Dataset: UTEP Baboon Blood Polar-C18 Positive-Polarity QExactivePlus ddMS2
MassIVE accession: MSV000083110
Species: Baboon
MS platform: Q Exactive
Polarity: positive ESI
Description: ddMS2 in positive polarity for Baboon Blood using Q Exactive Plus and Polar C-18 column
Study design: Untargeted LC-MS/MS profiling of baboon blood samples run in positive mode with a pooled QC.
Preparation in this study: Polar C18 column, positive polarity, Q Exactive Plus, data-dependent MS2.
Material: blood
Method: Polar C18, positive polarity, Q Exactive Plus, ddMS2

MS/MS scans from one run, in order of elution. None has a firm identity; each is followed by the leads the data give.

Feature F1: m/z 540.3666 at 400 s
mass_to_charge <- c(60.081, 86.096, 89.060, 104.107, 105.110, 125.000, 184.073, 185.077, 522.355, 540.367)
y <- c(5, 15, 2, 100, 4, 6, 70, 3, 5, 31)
ann <- c("C3H10N+", "C5H12N+", NA, "C5H14NO+", NA, "C2H6O4P+", "C5H15NO4P+", NA, "C26H53NO7P+ loss of H2O", "precursor")
Which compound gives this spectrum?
Likely formula C26H54NO8P ([M+H]+, ion C26H55NO8P+). Likely class: Glycerophospholipids. Confidence 0.94.

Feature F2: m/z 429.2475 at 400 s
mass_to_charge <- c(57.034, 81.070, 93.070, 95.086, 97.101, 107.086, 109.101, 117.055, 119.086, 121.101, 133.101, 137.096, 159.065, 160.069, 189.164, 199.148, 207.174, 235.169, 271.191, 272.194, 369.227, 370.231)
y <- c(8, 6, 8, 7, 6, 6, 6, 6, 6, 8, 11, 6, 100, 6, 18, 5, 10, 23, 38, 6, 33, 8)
ann <- c("C3H5O+", "C6H9+", "C7H9+", "C7H11+", "C7H13+", "C8H11+", "C8H13+", "C5H9O3+", "C9H11+", "C9H13+", "C10H13+", "C9H13O+", "C7H11O4+", NA, "C14H21+", "C15H19+", "C14H23O+", "C15H23O2+", "C15H27O4+", NA, "C20H33O6+ loss of C2H4O2", NA)
What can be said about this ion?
Likely formula C22H36O8 ([M+H]+, ion C22H37O8+). Confidence 0.83.

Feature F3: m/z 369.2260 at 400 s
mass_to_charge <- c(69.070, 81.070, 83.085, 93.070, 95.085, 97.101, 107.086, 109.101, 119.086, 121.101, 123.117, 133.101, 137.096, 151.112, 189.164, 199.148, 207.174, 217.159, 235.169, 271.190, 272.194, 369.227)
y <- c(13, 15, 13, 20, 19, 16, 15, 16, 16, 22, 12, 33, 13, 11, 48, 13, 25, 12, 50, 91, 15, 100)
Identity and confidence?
Ranked ion formulas (unconfirmed): C20H33O6+ (score 0.45, explains 96%). Precursor loses C6H10O5 to 207.174, C6H12O6 to 189.164. By mass alone: 151.112 C10H15O+, 137.096 C9H13O+, 133.101 C10H13+, 123.117 C9H15+, 121.101 C9H13+, 119.086 C9H11+, 109.101 C8H13+, 107.086 C8H11+, 97.101 C7H13+, 95.085 C7H11+, 93.070 C7H9+, 83.085 C6H11+, 81.070 C6H9+, 69.070 C5H9+.

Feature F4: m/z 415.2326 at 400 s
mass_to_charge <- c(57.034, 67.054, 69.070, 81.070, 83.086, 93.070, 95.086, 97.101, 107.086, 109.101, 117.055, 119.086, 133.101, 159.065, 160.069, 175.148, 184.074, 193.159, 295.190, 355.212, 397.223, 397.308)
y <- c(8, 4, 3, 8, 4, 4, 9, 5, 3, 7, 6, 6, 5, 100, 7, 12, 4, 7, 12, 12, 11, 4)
ann <- c("C3H5O+", NA, NA, "C6H9+", "C6H11+", NA, "C7H11+", "C7H13+", NA, "C8H13+", "C5H9O3+", "C9H11+", "C10H13+", "C7H11O4+", NA, "C13H19+", NA, "C13H21O+", "C17H27O4+", "C19H31O6+ loss of C2H4O2", "C21H33O7+ loss of H2O", NA)
What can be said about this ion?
Tentative composition C21H35O8+. Confidence 0.80.

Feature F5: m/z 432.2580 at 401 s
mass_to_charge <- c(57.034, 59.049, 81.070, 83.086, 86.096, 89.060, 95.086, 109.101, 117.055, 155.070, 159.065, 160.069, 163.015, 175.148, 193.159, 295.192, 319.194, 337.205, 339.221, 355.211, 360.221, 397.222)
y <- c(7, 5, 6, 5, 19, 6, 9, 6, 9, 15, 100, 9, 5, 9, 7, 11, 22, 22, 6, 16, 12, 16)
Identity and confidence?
Precursor loses H2O + NH3 to 397.222. By mass alone: 159.065 C7H11O4+, 155.070 C8H11O3+, 117.055 C5H9O3+, 109.101 C8H13+, 95.086 C7H11+, 89.060 C4H9O2+, 86.096 C5H12N+, 81.070 C6H9+, 57.034 C3H5O+.

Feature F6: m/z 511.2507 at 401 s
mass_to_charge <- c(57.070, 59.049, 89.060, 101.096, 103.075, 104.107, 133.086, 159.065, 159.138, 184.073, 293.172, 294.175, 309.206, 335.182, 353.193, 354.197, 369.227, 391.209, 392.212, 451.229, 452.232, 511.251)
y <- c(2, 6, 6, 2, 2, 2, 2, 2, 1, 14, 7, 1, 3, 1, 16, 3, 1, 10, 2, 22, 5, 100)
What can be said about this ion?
Precursor loses C2H4O2 to 451.229. By mass alone: 159.138 C9H19O2+, 159.065 C7H11O4+, 133.086 C6H13O3+, 104.107 C5H14NO+, 103.075 C5H11O2+, 101.096 C6H13O+, 89.060 C4H9O2+, 59.049 C3H7O+, 57.070 C4H9+. Often a marker: 89.060 (polyethylene glycol unit); isomers are possible.

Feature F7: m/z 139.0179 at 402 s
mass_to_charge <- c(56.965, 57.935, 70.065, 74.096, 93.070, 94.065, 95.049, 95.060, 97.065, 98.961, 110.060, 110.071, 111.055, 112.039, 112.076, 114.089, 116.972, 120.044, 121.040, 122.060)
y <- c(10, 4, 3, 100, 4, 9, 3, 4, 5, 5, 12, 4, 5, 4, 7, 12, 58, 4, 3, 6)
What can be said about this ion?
No confident match or formula.

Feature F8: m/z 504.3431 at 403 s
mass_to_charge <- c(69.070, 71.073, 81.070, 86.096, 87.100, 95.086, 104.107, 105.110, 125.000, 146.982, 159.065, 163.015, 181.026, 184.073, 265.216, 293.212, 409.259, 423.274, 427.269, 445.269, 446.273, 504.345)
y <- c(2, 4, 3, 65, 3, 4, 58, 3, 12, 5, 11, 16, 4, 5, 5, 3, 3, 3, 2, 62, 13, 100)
ann <- c(NA, NA, "C6H9+", "C5H12N+", NA, "C7H11+", "C5H14NO+", NA, NA, "C2H5NaO4P+", NA, NA, NA, NA, "C17H29O2+", NA, NA, NA, NA, "C21H43NaO6P+ loss of C3H9N", NA, "precursor")
What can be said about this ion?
Likely the lipid LPC O-16:0 (C24H52NO6P, [M+Na]+). This ion alone may not settle the call. Confidence 0.78.

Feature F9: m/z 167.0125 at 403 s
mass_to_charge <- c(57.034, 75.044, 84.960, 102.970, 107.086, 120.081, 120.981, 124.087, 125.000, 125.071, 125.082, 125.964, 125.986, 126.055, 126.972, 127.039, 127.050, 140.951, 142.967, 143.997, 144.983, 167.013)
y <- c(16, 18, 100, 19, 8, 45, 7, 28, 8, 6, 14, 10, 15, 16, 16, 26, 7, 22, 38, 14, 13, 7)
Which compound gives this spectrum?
Likely inorganic or metal-containing ion. Confidence 0.80.

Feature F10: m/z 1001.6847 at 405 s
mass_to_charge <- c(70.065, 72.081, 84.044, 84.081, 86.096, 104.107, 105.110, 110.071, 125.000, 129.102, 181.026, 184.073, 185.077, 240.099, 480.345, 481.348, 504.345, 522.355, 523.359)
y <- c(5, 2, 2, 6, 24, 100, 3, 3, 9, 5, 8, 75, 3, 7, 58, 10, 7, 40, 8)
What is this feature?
By mass alone: 129.102 C6H13N2O+, 104.107 C5H14NO+, 86.096 C5H12N+, 84.081 C5H10N+. Often a marker: 104.107 (choline); isomers are possible.

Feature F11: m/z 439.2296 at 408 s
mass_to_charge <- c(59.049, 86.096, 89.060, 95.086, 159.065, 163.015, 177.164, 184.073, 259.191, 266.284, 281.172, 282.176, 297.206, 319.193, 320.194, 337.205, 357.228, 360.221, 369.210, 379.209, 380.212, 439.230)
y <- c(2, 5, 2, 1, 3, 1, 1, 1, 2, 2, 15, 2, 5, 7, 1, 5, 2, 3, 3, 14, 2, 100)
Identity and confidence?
Precursor loses C2H4O2 to 379.209. By mass alone: 159.065 C7H11O4+, 95.086 C7H11+, 89.060 C4H9O2+, 86.096 C5H12N+, 59.049 C3H7O+.

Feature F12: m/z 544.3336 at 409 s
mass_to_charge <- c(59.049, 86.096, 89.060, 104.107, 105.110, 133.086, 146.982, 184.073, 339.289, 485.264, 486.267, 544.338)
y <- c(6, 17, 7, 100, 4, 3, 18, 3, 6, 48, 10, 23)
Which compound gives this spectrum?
By mass alone: 104.107 C5H14NO+, 89.060 C4H9O2+, 86.096 C5H12N+, 59.049 C3H7O+. Often a marker: 104.107 (choline); isomers are possible.

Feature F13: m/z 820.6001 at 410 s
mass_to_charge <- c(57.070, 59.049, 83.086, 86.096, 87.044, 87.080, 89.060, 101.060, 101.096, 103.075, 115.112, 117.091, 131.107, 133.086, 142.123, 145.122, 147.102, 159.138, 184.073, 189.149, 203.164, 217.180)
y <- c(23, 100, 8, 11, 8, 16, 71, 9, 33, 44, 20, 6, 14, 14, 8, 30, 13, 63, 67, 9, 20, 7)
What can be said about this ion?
By mass alone: 159.138 C9H19O2+, 147.102 C7H15O3+, 145.122 C8H17O2+, 142.123 C8H16NO+, 133.086 C6H13O3+, 131.107 C7H15O2+, 117.091 C6H13O2+, 115.112 C7H15O+, 103.075 C5H11O2+, 101.096 C6H13O+, 101.060 C5H9O2+, 89.060 C4H9O2+, 87.080 C5H11O+, 87.044 C4H7O2+, 86.096 C5H12N+, 83.086 C6H11+, 59.049 C3H7O+, 57.070 C4H9+. Often a marker: 89.060 (polyethylene glycol unit); isomers are possible.

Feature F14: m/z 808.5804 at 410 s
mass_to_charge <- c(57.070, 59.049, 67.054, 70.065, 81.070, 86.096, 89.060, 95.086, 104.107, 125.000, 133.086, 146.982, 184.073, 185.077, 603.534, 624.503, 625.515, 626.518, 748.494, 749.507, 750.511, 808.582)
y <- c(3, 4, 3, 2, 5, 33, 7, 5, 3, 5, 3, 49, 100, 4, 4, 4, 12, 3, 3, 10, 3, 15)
ann <- c(NA, "C3H7O+", NA, NA, "C6H9+", "C5H12N+", NA, "C7H11+", NA, NA, NA, "C2H5NaO4P+", NA, NA, NA, NA, NA, NA, NA, "C41H75NaO8P+ loss of C3H9N", NA, "precursor")
Which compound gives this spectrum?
Tentative composition C44H84NNaO8P+. Confidence 0.52.

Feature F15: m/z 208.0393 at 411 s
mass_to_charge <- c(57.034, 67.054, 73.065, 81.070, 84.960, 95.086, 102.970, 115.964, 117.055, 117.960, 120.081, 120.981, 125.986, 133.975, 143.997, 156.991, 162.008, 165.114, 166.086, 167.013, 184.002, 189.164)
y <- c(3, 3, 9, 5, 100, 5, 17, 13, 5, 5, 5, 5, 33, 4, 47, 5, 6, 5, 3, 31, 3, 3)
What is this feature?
Probably not a sample metabolite as such: calcium adduct ion, CaC7H10N3O2+. Confidence 0.63.

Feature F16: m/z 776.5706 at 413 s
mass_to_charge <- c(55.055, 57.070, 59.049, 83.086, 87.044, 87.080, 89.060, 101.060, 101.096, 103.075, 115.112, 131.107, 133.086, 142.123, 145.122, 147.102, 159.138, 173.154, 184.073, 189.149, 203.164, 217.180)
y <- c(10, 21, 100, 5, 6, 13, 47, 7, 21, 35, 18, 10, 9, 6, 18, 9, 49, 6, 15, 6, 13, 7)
ann <- c("C4H7+", "C4H9+", "C3H7O+", "C6H11+", "C4H7O2+", "C5H11O+", "C4H9O2+", "C5H9O2+", "C6H13O+", "C5H11O2+", "C7H15O+", "C7H15O2+", "C6H13O3+", NA, "C8H17O2+", "C7H15O3+", "C9H19O2+", "C10H21O2+", "C9H12O4+•", "C10H21O3+", "C11H23O3+", "C12H25O3+")
Identity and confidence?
Likely formula C38H78O14 ([M+NH4]+, ion C38H82NO14+). Confidence 0.79.

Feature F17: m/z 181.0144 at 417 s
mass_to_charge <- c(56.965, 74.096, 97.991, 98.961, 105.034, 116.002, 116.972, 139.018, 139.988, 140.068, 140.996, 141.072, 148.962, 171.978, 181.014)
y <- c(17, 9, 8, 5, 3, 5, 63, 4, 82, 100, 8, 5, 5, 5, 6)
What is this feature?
Likely inorganic or metal-containing ion. Confidence 0.80.

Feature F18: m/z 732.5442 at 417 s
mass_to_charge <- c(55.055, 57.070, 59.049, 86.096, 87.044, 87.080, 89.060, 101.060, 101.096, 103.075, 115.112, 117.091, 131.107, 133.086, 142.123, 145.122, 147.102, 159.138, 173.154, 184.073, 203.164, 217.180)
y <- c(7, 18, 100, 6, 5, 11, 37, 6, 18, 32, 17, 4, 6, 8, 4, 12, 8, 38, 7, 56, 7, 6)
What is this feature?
By mass alone: 173.154 C10H21O2+, 159.138 C9H19O2+, 147.102 C7H15O3+, 145.122 C8H17O2+, 133.086 C6H13O3+, 131.107 C7H15O2+, 115.112 C7H15O+, 103.075 C5H11O2+, 101.096 C6H13O+, 101.060 C5H9O2+, 89.060 C4H9O2+, 87.080 C5H11O+, 87.044 C4H7O2+, 86.096 C5H12N+, 59.049 C3H7O+, 57.070 C4H9+, 55.055 C4H7+. Often a marker: 89.060 (polyethylene glycol unit); isomers are possible.

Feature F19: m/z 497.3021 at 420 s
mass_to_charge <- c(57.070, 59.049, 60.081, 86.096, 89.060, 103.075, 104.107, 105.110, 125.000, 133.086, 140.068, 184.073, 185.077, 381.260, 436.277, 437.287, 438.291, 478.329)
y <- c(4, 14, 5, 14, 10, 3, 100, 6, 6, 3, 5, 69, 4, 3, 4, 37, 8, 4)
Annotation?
By mass alone: 104.107 C5H14NO+, 89.060 C4H9O2+, 86.096 C5H12N+, 60.081 C3H10N+, 59.049 C3H7O+. Often a marker: 104.107 (choline); isomers are possible.

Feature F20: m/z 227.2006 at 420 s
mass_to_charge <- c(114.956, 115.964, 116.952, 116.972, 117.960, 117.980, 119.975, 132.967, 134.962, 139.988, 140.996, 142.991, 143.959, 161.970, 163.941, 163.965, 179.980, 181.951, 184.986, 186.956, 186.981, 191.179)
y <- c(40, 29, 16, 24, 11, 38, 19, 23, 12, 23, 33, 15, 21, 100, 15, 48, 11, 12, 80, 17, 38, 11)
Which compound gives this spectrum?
Likely formula C14H26O2 ([M+H]+, ion C14H27O2+). Much of the strong signal is not assigned to this ion.

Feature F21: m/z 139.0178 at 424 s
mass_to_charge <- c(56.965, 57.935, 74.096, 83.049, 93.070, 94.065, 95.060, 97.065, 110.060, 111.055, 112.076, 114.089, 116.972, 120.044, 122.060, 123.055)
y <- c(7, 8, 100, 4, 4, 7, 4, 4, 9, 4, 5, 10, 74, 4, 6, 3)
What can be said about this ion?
Unknown.

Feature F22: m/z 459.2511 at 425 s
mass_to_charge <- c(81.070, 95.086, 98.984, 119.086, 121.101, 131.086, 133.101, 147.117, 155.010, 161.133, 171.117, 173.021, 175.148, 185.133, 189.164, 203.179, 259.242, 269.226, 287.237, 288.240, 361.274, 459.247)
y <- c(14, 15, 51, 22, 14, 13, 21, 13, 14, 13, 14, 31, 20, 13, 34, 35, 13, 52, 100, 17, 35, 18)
ann <- c("C6H9+", "C7H11+", "H4O4P+", "C9H11+", "C9H13+", "C10H11+", "C10H13+", "C11H15+", "C3H8O5P+", "C12H17+", "C13H15+", "C3H10O6P+", "C13H19+", "C14H17+", "C14H21+", "C15H23+", "C19H31+", "C20H29+", "C20H31O+", NA, "C23H37O3+ loss of H3PO4", "precursor")
Best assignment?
A weak lead: LPA 20:4, C23H39O7P, [M+H]+. Confidence 0.65.
